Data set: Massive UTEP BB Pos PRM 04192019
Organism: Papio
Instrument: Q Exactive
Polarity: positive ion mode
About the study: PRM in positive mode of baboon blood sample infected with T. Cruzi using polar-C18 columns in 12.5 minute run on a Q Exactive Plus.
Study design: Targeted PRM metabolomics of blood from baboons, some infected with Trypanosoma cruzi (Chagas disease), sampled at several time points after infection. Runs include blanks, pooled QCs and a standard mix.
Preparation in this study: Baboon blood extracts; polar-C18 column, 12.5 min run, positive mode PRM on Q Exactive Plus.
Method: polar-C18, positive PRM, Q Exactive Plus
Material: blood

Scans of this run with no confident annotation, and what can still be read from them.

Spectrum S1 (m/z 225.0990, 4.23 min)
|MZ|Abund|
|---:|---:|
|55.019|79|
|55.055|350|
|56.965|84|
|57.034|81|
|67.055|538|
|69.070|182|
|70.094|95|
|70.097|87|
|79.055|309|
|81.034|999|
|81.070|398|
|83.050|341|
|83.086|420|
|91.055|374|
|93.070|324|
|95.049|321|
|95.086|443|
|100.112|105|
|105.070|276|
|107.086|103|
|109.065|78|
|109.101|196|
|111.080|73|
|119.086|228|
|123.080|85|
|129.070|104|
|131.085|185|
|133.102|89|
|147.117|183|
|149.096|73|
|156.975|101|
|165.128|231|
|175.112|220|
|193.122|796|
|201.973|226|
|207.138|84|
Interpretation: Small ions: 133.102 C10H13+, 129.070 C10H9+, 119.086 C9H11+, 109.101 C8H13+, 107.086 C8H11+, 105.070 C8H9+, 100.112 C6H14N+, 95.086 C7H11+, 93.070 C7H9+, 91.055 C7H7+, 83.086 C6H11+, 81.070 C6H9+, 79.055 C6H7+, 69.070 C5H9+, 67.055 C5H7+, 57.034 C3H5O+, 55.055 C4H7+, 55.019 C3H3O+.

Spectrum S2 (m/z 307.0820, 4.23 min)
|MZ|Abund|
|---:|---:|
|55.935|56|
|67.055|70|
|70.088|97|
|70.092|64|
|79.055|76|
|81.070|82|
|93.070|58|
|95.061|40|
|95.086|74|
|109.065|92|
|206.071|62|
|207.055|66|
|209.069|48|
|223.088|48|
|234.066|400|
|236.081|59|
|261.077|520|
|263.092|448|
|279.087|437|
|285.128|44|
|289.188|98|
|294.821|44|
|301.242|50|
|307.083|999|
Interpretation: Ion C16H11N4O3+, likely [M+H]+ of C16H10N4O3; structure open.
Assigned peaks: m/z 206.071 C13H8N3+ (loss of C3H3NO3); m/z 207.055 C13H7N2O+ (loss of C3H4N2O2); m/z 223.088 C14H11N2O+ (loss of C2N2O2); m/z 234.066 C14H8N3O+ (loss of C2H3NO2); m/z 236.081 C14H10N3O+ (loss of C2HNO2); m/z 261.077 C15H9N4O+ (loss of CH2O2); m/z 263.092 C15H11N4O+ (loss of CO2); m/z 279.087 C15H11N4O2+ (loss of CO); m/z 307.083 C16H11N4O3+ (precursor)

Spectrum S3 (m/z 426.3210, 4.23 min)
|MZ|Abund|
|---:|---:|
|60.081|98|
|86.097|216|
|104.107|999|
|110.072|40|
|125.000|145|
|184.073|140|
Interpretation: Small ions: 104.107 C5H14NO+, 86.097 C5H12N+, 60.081 C3H10N+.

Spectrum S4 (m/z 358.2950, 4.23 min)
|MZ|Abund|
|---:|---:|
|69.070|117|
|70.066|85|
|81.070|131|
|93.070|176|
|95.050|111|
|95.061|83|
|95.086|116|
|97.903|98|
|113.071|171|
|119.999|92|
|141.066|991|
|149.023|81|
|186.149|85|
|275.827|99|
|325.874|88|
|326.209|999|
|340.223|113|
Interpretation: Best ion formula, uncertain: C20H40NO4+. A better scan would help confirm this.

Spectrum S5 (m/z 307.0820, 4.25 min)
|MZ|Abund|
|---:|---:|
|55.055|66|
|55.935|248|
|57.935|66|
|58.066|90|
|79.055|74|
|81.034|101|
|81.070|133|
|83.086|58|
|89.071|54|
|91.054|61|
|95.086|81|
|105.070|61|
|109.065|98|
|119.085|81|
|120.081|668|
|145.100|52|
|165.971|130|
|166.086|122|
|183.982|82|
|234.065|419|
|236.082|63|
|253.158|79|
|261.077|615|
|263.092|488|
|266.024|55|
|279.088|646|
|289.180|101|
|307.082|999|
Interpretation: Neutral losses: CO to 279.088, CO2 to 263.092, CH2O2 to 261.077. Small ions: 105.070 C8H9+, 95.086 C7H11+, 89.071 C3H9N2O+, 83.086 C6H11+, 81.070 C6H9+, 79.055 C6H7+, 58.066 C3H8N+, 55.055 C4H7+. Ranked ion formulas (unconfirmed): C16H11N4O3+, score 0.38.

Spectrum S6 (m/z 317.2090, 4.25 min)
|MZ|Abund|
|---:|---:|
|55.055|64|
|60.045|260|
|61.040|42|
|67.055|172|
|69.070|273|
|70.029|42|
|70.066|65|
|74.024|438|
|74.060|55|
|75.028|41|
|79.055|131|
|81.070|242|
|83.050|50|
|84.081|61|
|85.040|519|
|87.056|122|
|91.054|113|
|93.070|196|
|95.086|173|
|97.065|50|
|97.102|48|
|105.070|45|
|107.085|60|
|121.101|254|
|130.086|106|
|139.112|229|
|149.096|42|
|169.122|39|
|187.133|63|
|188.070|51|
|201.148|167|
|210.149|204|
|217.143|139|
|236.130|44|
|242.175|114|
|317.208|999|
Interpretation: Small ions: 105.070 C8H9+, 97.102 C7H13+, 95.086 C7H11+, 93.070 C7H9+, 91.054 C7H7+, 87.056 C3H7N2O+, 85.040 C3H5N2O+, 84.081 C5H10N+, 81.070 C6H9+, 79.055 C6H7+, 74.060 C3H8NO+, 74.024 C2H4NO2+, 70.066 C4H8N+, 70.029 C3H4NO+, 69.070 C5H9+, 67.055 C5H7+, 60.045 C2H6NO+, 55.055 C4H7+.

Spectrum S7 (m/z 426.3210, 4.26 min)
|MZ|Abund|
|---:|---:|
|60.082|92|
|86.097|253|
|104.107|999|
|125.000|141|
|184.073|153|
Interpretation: Small ions: 104.107 C5H14NO+, 86.097 C5H12N+, 60.082 C3H10N+.

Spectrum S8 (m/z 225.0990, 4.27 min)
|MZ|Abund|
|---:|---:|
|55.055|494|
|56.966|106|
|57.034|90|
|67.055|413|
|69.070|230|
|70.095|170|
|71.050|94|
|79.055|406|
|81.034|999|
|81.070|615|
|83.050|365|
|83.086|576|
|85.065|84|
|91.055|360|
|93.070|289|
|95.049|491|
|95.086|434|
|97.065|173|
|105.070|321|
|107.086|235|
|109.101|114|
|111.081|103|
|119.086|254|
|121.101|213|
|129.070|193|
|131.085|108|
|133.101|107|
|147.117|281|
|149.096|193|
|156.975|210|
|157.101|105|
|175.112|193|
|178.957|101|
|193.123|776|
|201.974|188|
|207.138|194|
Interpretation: Small ions: 121.101 C9H13+, 119.086 C9H11+, 107.086 C8H11+, 105.070 C8H9+, 95.086 C7H11+, 93.070 C7H9+, 91.055 C7H7+, 83.086 C6H11+, 81.070 C6H9+, 79.055 C6H7+, 69.070 C5H9+, 67.055 C5H7+, 57.034 C3H5O+, 55.055 C4H7+.
